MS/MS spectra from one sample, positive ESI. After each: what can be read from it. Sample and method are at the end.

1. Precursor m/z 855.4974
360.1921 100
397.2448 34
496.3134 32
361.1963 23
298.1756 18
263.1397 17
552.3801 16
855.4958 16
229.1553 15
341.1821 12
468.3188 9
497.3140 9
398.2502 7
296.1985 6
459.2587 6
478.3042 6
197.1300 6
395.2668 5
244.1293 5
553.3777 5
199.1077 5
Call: [M+H]+ of C43H66N8O10; a weak lead is CC(C)C(NC(=O)C(NC(=O)C1CCCN1C(=O)C(N)C(C)O)C(C)C)C(=O)NC(C(=O)N1CCCC1C(=O)N1CCCC1C(=O)NC(Cc1ccccc1)C(=O)O)C(C)C or something close to it. Likely class: Polypeptides. RT 3.4 min.
Candidates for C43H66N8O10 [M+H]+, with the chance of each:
- CC(C)C(NC(=O)C(NC(=O)C1CCCN1C(=O)C(N)C(C)O)C(C)C)C(=O)NC(C(=O)N1CCCC1C(=O)N1CCCC1C(=O)NC(Cc1ccccc1)C(=O)O)C(C)C (59%)
- none of these (41%)
Peaks:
- 855.4958 = C43H67N8O10+ precursor
- 459.2587 = C19H35N6O7+
- 296.1985 = C15H26N3O3+
- 263.1397 = C14H19N2O3+
- 244.1293 = C10H18N3O4+
- 229.1553 = C11H21N2O3+
- 199.1077 = C9H15N2O3+
- 197.1300 = C10H17N2O2+

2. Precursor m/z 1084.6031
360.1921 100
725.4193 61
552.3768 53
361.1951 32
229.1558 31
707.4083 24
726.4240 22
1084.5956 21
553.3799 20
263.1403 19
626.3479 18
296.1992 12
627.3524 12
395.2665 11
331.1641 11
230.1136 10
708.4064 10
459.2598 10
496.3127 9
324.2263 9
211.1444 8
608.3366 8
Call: [M+H]+ of C52H81N11O14; a weak lead is CC(C)C(NC(=O)C(NC(=O)C1CCCN1C(=O)C(NC(=O)C(CCC(N)=O)NC(=O)C(N)C(C)O)C(C)O)C(C)C)C(=O)NC(C(=O)N1CCCC1C(=O)N1CCCC1C(=O)NC(Cc1ccccc1)C(=O)O)C(C)C or something close to it. Likely class: Carboxylic acids and derivatives. A better scan would help confirm this. RT 3.4 min.
Candidates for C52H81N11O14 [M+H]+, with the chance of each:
- CC(C)C(NC(=O)C(NC(=O)C1CCCN1C(=O)C(NC(=O)C(CCC(N)=O)NC(=O)C(N)C(C)O)C(C)O)C(C)C)C(=O)NC(C(=O)N1CCCC1C(=O)N1CCCC1C(=O)NC(Cc1ccccc1)C(=O)O)C(C)C (11%)
- none of these (89%)
Peaks:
- 1084.5956 = C52H82N11O14+ precursor
- 360.1921 = C19H26N3O4+
- 331.1641 = C14H19N8O2+
- 263.1403 = C14H19N2O3+
- 230.1136 = C9H16N3O4+
- 229.1558 = C11H21N2O3+
- 211.1444 = C11H19N2O2+

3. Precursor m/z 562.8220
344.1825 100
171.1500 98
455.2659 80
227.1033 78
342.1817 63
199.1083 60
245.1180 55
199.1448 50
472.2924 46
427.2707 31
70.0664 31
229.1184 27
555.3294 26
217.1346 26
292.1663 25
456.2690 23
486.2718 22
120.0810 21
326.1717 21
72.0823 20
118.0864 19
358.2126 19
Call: Low-mass fragments fit 171.1500 C9H19N2O+, 120.0810 C8H10N+, 118.0864 C5H12NO2+. Commonly read as 120.0810 (phenylalanine immonium), though other structures fit. RT 3.4 min.

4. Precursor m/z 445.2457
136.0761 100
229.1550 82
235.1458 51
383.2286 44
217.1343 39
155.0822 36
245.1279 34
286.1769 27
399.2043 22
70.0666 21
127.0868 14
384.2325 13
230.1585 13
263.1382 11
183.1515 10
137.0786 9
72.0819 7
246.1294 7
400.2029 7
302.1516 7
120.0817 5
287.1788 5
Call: Mass differences fit C2H6O to 399.2043. Low-mass fragments fit 155.0822 C7H11N2O2+, 136.0761 C8H10NO+, 127.0868 C6H11N2O+, 120.0817 C8H10N+. Commonly read as 136.0761 (tyrosine immonium), though other structures fit. RT 3.4 min.

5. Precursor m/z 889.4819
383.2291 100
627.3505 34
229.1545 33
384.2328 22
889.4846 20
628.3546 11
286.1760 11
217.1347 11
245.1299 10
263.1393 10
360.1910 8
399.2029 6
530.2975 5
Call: [M+H]+ of C46H64N8O10; a weak lead is CCC(C)C(NC(=O)C1CCCN1C(=O)CNC(=O)C1CCCN1C(=O)C(Cc1ccccc1)NC(=O)C1CCCN1C(=O)C(Cc1ccc(O)cc1)NC(=O)C(N)C(C)C)C(=O)O or something close to it. Likely class: Carboxylic acids and derivatives. RT 3.4 min.
Candidates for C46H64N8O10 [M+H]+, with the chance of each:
- CCC(C)C(NC(=O)C1CCCN1C(=O)CNC(=O)C1CCCN1C(=O)C(Cc1ccccc1)NC(=O)C1CCCN1C(=O)C(Cc1ccc(O)cc1)NC(=O)C(N)C(C)C)C(=O)O (38%)
- none of these (62%)
Peaks:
- 889.4846 = C46H65N8O10+ precursor
- 286.1760 = C11H22N6O3+•
- 263.1393 = C14H19N2O3+
- 245.1299 = C14H17N2O2+
- 217.1347 = C13H17N2O+

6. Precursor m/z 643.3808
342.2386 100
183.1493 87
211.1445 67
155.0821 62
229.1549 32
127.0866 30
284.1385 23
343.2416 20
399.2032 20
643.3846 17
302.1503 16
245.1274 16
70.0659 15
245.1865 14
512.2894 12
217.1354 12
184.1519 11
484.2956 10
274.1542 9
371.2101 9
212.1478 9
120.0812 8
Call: [M+H]+ of C33H50N6O7; a weak lead is CCC(C)C(NC(=O)C1CCCN1C(=O)C(Cc1ccccc1)NC(=O)C1CCCN1C(=O)CN)C(=O)NC(CC(C)C)C(=O)O or something close to it. Likely class: Polypeptides. RT 3.5 min.
Candidates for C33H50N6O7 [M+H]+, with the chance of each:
- CCC(C)C(NC(=O)C(NC(=O)C1CCCN1C(=O)C(Cc1ccccc1)NC(=O)C1CCCN1C(=O)CN)C(C)CC)C(=O)O (9%)
- CCC(C)C(NC(=O)C1CCCN1C(=O)C(Cc1ccccc1)NC(=O)C1CCCN1C(=O)CN)C(=O)NC(CC(C)C)C(=O)O (3%)
- none of these (88%)
Peaks:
- 643.3846 = C33H51N6O7+ precursor
- 512.2894 = C27H38N5O5+
- 399.2032 = C21H27N4O4+
- 371.2101 = C20H27N4O3+
- 342.2386 = C15H30N6O3+•
- 302.1503 = C16H20N3O3+
- 245.1865 = C12H25N2O3+
- 229.1549 = C11H21N2O3+
- 211.1445 = C11H19N2O2+
- 183.1493 = C10H19N2O+
- 155.0821 = C7H11N2O2+
- 127.0866 = C6H11N2O+
- 120.0812 = C8H10N+
- 70.0659 = C4H8N+

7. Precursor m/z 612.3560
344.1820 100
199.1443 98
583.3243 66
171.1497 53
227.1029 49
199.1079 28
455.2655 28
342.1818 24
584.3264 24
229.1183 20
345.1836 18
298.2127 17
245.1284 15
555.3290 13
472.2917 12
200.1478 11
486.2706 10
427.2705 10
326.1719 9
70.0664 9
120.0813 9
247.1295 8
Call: Low-mass fragments fit 171.1497 C9H19N2O+, 120.0813 C8H10N+. RT 3.5 min.

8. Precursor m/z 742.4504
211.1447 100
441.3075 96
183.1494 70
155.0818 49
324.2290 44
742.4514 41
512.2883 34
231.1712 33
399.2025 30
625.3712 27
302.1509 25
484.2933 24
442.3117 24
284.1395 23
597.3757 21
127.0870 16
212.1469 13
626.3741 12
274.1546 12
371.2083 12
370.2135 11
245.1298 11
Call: [M+H]+ of C38H59N7O8; a weak lead is CCC(C)C(NC(=O)C(NC(=O)C1CCCN1C(=O)C(Cc1ccccc1)NC(=O)C1CCCN1C(=O)CN)C(C)CC)C(=O)NC(C(=O)O)C(C)C or something close to it. Likely class: Polypeptides. RT 3.5 min.
Candidates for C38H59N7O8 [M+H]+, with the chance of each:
- CCC(C)C(NC(=O)C(NC(=O)C1CCCN1C(=O)C(Cc1ccccc1)NC(=O)C1CCCN1C(=O)CN)C(C)CC)C(=O)NC(C(=O)O)C(C)C (42%)
- CCC(C)C(NC(=O)C1CCCN1C(=O)C(Cc1ccccc1)NC(=O)C1CCCN1C(=O)CN)C(=O)NC(CC(C)C)C(=O)NC(C(=O)O)C(C)C (12%)
- none of these (46%)
Peaks:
- 742.4514 = C38H60N7O8+ precursor
- 625.3712 = C33H49N6O6+
- 512.2883 = C27H38N5O5+
- 399.2025 = C20H31O8+
- 370.2135 = C21H28N3O3+
- 324.2290 = C17H30N3O3+
- 302.1509 = C16H20N3O3+
- 284.1395 = C16H18N3O2+
- 274.1546 = C13H18N6O+•
- 245.1298 = C14H17N2O2+
- 231.1712 = C11H23N2O3+
- 211.1447 = C11H19N2O2+
- 183.1494 = C10H19N2O+
- 155.0818 = C7H11N2O2+
- 127.0870 = C6H11N2O+

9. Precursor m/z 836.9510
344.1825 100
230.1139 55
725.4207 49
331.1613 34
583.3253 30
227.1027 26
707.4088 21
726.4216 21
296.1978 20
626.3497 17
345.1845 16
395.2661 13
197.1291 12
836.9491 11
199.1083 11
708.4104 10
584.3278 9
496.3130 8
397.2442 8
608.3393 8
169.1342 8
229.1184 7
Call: Low-mass fragments fit 169.1342 C9H17N2O+. RT 3.5 min.

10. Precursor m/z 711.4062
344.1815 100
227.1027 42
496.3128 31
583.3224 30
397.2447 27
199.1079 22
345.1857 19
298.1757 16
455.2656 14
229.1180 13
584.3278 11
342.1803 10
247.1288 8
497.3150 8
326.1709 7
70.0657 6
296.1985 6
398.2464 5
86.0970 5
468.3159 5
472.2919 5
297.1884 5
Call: Low-mass fragments fit 86.0970 C5H12N+, 70.0657 C4H8N+. RT 3.6 min.

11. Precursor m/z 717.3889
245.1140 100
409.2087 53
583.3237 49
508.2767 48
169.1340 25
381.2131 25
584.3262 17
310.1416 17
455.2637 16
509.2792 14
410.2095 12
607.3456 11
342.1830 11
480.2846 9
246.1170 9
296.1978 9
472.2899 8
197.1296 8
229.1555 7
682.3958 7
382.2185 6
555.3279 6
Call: Low-mass fragments fit 169.1340 C9H17N2O+. RT 3.6 min.

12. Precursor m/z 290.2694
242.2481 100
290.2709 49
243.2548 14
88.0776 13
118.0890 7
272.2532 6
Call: Ion formula probably C16H36NO3+. This spectrum alone may not be enough to confirm it. RT 4.2 min.
Candidates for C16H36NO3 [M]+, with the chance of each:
- dodecyl-hydroxy-bis(2-hydroxyethyl)azanium, CCCCCCCCCCCC[N+](O)(CCO)CCO (27%)
- none of these (73%)
Peaks:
- 290.2709 = C16H36NO3+ precursor
- 242.2481 = C15H32NO+

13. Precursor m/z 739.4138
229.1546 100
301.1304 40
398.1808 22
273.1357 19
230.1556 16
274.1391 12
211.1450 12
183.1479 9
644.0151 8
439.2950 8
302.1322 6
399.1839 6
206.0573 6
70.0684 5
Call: Ion C37H55N8O8+, likely [M+H]+ of C37H54N8O8; structure open. Likely class: Carboxylic acids and derivatives. RT 4.3 min.
Peaks:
- 439.2950 = C23H35N8O+
- 398.1808 = C15H24N7O6+
- 274.1391 = C9H18N6O4+•
- 273.1357 = C14H17N4O2+
- 211.1450 = C11H19N2O2+
- 206.0573 = C9H8N3O3+

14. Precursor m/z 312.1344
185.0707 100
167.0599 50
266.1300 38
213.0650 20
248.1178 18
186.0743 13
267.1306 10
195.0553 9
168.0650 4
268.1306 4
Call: Ion C17H18N3O3+, likely [M+H]+ of C17H17N3O3; structure open. A better scan would help confirm this. RT 4.4 min.
Candidates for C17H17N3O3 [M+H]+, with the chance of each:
- CC(C)C(NC(=O)c1cc2c(cn1)[nH]c1ccccc12)C(=O)O (28%)
- CC(C)C(NC(=O)c1nccc2c1[nH]c1ccccc12)C(=O)O (in silico) (8%)
- none of these (64%)
Peaks:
- 266.1300 = C16H16N3O+
- 195.0553 = C12H7N2O+
- 185.0707 = C11H9N2O+

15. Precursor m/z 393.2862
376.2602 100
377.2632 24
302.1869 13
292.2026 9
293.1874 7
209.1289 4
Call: Tentatively CC(C)(C)C(=O)Nc1cc(NC(=O)C(C)(C)C)cc(NC(=O)C(C)(C)C)c1 (C21H33N3O3, [M+NH4]+). Likely class: Benzene and substituted derivatives. RT 4.5 min.
Candidates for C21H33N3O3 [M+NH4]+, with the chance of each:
- CC(C)(C)C(=O)Nc1cc(NC(=O)C(C)(C)C)cc(NC(=O)C(C)(C)C)c1 (67%)
- N-[3,5-bis(2-methylbutanoylamino)phenyl]-2-methylbutanamide, CCC(C)C(=O)Nc1cc(NC(=O)C(C)CC)cc(NC(=O)C(C)CC)c1 (5%)
- none of these (28%)
Peaks:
- 376.2602 = C21H34N3O3+
- 293.1874 = C16H25N2O3+
- 292.2026 = C16H26N3O2+
- 209.1289 = C11H17N2O2+

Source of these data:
Species: Escherichia coli
Instrument: impact HD
Study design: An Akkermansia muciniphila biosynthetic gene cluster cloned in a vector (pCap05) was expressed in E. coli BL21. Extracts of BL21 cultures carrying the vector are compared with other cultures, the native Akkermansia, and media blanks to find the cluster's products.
Extract: methanol-water (4:1)
Title: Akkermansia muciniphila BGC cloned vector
